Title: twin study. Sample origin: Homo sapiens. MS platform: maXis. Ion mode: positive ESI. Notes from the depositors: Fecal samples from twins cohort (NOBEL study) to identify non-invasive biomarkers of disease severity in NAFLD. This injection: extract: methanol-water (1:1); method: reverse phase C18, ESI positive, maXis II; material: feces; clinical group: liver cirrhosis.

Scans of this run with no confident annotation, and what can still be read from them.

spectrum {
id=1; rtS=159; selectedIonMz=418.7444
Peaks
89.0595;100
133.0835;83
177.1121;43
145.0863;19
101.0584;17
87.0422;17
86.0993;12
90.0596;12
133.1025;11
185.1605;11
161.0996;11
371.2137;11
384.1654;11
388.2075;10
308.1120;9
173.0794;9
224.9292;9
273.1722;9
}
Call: Small ions: 145.0863 C7H13O3+, 89.0595 C4H9O2+. Often a marker: 89.0595 (polyethylene glycol unit); isomers are possible. No formula scored well. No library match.

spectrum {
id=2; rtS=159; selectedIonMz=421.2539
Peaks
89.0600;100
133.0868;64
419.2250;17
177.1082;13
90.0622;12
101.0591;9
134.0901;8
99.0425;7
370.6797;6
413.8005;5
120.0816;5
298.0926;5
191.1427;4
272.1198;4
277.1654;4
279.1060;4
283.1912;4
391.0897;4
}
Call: Ion formula probably C19H37N2O8+.

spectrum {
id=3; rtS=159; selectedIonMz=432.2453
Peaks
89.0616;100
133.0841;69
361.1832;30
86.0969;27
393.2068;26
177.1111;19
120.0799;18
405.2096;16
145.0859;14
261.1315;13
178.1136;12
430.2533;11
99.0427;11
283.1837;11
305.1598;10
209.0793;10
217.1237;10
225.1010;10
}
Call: Small ions: 145.0859 C7H13O3+, 120.0799 C8H10N+, 86.0969 C5H12N+. Often a marker: 120.0799 (phenylalanine immonium), 86.0969 (leucine or isoleucine immonium); isomers are possible. No formula scored well. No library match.
